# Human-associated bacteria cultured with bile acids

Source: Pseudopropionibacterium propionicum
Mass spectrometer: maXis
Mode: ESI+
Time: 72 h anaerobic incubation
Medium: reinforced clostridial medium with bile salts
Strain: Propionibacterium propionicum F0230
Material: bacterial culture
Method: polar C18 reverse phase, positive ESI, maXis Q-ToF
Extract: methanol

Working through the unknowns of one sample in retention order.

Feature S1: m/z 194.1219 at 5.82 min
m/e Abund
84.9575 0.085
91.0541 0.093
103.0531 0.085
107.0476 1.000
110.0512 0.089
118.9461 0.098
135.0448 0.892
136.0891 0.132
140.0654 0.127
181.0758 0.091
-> Unassigned.

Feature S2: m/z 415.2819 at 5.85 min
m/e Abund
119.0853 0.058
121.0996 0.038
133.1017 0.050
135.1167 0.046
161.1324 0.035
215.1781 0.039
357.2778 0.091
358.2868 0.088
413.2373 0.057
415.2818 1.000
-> Likely ChenoDeoxyCholic acid, CC(CCC(=O)O)C1CCC2C3C(O)CC4CC(O)CCC4(C)C3CCC12C or a close isomer (C24H40O4, [M+Na]+). Class: Steroids and steroid derivatives.
Chance of each structure for C24H40O4 [M+Na]+: Hyodeoxycholic acid, CC(CCC(=O)O)C1CCC2C3CC(O)C4CC(O)CCC4(C)C3CCC12C 0.26; ChenoDeoxyCholic acid, CC(CCC(=O)O)C1CCC2C3C(O)CC4CC(O)CCC4(C)C3CCC12C 0.06; CC(CCC(=O)O)C1CCC2C1C(C)CC1C2C(O)CC2CC(O)CCC21C 0.05; Deoxycholic acid, CC(CCC(=O)O)C1CCC2C3CCC4CC(O)CCC4(C)C3CC(O)C12C 0.05; something else 0.58
Peak assignments: m/z 119.0853 C9H11+; m/z 133.1017 C10H13+; m/z 135.1167 C10H15+; m/z 161.1324 C12H17+; m/z 358.2868 C24H38O2+•; m/z 415.2818 C24H40NaO4+ precursor

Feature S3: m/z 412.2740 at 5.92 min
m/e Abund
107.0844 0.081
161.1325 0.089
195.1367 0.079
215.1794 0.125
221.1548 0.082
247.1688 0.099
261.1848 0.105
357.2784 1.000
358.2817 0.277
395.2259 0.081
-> Fragments with one fitting formula: 161.1325 C12H17+.

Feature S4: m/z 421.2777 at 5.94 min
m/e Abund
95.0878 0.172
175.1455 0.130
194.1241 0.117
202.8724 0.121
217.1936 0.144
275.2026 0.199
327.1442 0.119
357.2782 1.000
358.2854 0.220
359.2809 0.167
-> Not annotated.

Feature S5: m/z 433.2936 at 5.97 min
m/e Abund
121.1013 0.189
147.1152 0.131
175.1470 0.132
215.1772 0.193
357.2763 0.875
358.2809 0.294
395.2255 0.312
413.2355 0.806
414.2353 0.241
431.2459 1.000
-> Best ion formula, uncertain: C24H42NaO5+. Another ion of the same compound would help confirm this.

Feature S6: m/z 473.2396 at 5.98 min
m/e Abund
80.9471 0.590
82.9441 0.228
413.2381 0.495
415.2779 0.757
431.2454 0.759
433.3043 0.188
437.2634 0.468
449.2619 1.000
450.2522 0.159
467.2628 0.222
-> Losses from the precursor: HCl to 437.2634.

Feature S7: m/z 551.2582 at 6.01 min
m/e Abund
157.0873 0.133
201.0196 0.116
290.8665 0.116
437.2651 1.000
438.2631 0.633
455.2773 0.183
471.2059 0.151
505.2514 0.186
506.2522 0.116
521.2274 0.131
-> Best ion formula, uncertain: C30H40NaO8+. A better scan would help confirm this.
Peak assignments: m/z 437.2651 C26H38NaO4+; m/z 438.2631 C24H38O7+•

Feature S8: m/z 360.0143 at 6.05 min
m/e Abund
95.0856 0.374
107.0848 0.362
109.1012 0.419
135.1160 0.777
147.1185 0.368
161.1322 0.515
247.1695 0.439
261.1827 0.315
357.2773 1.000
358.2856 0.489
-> Fragments with one fitting formula: 135.1160 C10H15+, 109.1012 C8H13+, 107.0848 C8H11+, 95.0856 C7H11+.

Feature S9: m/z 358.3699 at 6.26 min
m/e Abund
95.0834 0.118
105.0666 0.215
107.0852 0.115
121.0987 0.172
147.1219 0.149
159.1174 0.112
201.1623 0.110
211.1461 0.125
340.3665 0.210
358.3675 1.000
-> Best ion formula, uncertain: C22H48NO2+. A better scan would help confirm this.

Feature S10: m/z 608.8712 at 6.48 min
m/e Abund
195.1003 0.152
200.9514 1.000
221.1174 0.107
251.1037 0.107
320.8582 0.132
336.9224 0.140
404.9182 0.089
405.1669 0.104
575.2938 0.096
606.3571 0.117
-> Likely inorganic or metal-containing ion. A better scan would help confirm this.

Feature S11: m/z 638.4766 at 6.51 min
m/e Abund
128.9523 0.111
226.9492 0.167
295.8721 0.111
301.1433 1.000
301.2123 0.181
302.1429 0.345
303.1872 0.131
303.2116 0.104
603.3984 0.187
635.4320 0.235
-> Best ion formula, uncertain: C33H69NO8P+. A better scan would help confirm this.

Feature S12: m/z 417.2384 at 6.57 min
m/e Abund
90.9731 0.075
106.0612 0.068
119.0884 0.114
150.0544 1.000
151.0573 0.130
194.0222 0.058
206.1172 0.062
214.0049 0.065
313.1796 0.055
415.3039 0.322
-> Best ion formula, uncertain: C23H33N2O5+. A better scan would help confirm this.
Peak assignments: m/z 150.0544 C8H8NO2+; m/z 206.1172 C12H16NO2+; m/z 313.1796 C20H25O3+

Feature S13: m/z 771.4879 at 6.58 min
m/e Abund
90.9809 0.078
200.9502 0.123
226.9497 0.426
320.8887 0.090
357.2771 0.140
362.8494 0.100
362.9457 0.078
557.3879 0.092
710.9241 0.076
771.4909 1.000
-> Best ion formula, uncertain: C40H72N2O10P+. A better scan would help confirm this.

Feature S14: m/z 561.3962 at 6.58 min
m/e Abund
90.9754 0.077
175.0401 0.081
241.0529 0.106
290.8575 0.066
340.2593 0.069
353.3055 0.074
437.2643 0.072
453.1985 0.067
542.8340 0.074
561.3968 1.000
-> Best ion formula, uncertain: C28H58NaO9+. A better scan would help confirm this.

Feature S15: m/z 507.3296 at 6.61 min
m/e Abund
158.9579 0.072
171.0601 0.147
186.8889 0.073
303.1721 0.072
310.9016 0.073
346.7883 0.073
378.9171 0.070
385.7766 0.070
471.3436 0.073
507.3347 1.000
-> Best ion formula, uncertain: C29H47O7+. A better scan would help confirm this.

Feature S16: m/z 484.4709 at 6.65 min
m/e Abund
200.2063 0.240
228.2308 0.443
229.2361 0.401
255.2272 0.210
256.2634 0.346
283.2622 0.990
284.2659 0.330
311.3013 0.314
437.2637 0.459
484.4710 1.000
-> Ion formula C30H62NO3+; adduct and structure open. A better scan would help confirm this. Some main peaks are unassigned, so the spectrum may be mixed.

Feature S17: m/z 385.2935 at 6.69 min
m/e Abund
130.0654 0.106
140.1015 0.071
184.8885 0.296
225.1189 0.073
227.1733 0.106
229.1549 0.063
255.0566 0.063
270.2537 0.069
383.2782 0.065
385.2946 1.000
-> Likely siloxane background ion. A better scan would help confirm this.

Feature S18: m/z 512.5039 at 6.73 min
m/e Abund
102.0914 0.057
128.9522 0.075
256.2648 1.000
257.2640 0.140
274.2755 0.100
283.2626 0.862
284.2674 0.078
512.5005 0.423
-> Ion formula C32H66NO3+; adduct and structure open. A better scan would help confirm this.
Peak assignments: m/z 102.0914 C5H12NO+; m/z 256.2648 C16H34NO+; m/z 274.2755 C16H36NO2+; m/z 283.2626 C18H35O2+; m/z 512.5005 C32H66NO3+ precursor

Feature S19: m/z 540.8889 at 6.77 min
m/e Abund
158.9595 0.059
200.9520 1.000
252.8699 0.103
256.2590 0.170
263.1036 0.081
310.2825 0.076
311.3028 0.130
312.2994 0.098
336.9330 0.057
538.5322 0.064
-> Likely inorganic or metal-containing ion. A better scan would help confirm this.

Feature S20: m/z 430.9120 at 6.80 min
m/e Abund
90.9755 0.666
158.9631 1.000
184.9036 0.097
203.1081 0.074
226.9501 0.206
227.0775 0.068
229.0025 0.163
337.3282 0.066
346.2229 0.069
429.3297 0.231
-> Likely inorganic or metal-containing ion.

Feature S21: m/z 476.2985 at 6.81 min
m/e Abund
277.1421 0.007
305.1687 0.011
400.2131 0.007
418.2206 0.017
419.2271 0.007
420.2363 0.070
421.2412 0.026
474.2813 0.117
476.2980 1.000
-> Best ion formula, uncertain: C25H43NNaO6+. A better scan would help confirm this.

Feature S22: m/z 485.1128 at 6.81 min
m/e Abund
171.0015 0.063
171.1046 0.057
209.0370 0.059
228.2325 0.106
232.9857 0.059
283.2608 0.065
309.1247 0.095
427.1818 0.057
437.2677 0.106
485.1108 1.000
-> Best ion formula, uncertain: C23H21F3N2NaO3S+. Another ion of the same compound would help confirm this.

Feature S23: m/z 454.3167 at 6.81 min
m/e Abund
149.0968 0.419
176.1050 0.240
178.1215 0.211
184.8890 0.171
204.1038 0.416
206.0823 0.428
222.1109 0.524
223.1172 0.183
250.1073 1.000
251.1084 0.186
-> Best ion formula, uncertain: C25H44NO6+. Another ion of the same compound would help confirm this.

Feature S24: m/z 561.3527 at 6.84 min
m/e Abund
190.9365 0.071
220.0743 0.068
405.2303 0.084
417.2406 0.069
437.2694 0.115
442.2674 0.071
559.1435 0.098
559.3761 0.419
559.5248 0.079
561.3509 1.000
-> Best ion formula, uncertain: C29H50N2NaO7+. A better scan would help confirm this.

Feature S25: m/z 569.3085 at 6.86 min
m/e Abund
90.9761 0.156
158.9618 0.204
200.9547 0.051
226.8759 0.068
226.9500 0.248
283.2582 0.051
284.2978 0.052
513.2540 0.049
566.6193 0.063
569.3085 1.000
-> Best ion formula, uncertain: C31H46NaO8+. A better scan would help confirm this.

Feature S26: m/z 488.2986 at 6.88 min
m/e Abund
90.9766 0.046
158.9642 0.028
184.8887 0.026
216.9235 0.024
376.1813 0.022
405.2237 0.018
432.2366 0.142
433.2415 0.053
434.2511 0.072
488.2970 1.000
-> Best ion formula, uncertain: C26H43NNaO6+.
Peak assignments: m/z 405.2237 C21H34NaO6+ (loss of C5H9N); m/z 432.2366 C22H35NNaO6+ (loss of C4H8); m/z 488.2970 C26H43NNaO6+ precursor

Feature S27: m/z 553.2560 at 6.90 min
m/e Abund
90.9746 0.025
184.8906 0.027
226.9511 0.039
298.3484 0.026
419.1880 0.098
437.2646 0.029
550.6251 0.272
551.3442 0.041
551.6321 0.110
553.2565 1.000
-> Unknown.

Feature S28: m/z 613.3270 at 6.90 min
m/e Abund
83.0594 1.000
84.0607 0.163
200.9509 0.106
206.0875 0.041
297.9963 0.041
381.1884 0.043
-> Best ion formula, uncertain: C34H37N12+. A better scan would help confirm this.
Peak assignments: m/z 83.0594 C4H7N2+

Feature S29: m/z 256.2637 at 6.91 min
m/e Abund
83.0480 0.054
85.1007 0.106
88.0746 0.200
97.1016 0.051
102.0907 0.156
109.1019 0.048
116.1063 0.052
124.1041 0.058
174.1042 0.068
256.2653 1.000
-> Ion formula C16H34NO+; adduct and structure open.

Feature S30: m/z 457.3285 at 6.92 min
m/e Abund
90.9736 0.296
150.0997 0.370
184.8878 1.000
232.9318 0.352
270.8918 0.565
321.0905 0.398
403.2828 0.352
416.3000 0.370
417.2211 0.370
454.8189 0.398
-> Best ion formula, uncertain: C27H46NaO4+. Another ion of the same compound would help confirm this.
